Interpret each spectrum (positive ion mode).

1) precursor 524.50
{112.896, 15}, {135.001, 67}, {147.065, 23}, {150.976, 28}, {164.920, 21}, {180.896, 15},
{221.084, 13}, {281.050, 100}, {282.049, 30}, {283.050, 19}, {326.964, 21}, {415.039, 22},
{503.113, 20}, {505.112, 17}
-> Likely siloxane background ion. This scan alone may not settle the call. (p = 0.93). RT = 145 s

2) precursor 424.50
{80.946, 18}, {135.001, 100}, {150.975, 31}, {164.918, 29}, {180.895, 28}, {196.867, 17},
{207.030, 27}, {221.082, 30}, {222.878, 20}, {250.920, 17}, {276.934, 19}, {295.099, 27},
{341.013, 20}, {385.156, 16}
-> Likely siloxane background ion. This scan alone may not settle the call. (p = 0.93). RT = 144 s

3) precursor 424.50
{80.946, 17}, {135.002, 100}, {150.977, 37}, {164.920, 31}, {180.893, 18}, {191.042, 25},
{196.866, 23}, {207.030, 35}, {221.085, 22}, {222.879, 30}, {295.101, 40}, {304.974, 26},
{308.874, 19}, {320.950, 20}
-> Likely siloxane background ion. This scan alone may not settle the call. (p = 0.93). RT = 145 s

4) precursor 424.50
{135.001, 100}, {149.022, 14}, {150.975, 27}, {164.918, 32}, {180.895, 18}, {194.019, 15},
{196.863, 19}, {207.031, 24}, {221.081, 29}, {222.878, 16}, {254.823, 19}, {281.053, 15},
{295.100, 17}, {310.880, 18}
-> Likely siloxane background ion. This scan alone may not settle the call. (p = 0.93). RT = 145 s

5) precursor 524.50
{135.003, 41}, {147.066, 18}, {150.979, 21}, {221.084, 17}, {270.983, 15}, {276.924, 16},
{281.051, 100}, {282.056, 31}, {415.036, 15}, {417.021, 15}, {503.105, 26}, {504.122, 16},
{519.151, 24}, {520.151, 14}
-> Likely siloxane background ion. This scan alone may not settle the call. (p = 0.93). RT = 144 s

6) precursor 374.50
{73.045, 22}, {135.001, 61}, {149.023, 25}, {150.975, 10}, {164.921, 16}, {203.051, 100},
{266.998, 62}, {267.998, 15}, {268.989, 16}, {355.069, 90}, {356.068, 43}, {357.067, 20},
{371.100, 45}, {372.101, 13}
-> Likely siloxane background ion. This scan alone may not settle the call. (p = 0.93). RT = 145 s

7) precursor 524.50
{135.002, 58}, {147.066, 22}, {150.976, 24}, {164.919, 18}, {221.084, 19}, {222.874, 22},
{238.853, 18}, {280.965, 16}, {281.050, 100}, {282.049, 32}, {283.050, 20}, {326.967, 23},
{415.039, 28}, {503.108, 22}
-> Likely siloxane background ion. This scan alone may not settle the call. (p = 0.93). RT = 145 s

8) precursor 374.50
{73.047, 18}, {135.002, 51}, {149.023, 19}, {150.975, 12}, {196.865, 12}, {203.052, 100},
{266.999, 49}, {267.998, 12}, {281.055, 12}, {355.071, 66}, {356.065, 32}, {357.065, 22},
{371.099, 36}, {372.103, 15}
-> Likely siloxane background ion. This scan alone may not settle the call. (p = 0.93). RT = 144 s

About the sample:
Sample origin: Homo sapiens
Mass spectrometer: TripleTOF 5600+
Study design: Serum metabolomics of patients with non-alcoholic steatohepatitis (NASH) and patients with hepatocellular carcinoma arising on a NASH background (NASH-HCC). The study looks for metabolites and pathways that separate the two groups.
Material: serum
Clinical group: NASH with hepatocellular carcinoma
Method: SWATH positive mode
Data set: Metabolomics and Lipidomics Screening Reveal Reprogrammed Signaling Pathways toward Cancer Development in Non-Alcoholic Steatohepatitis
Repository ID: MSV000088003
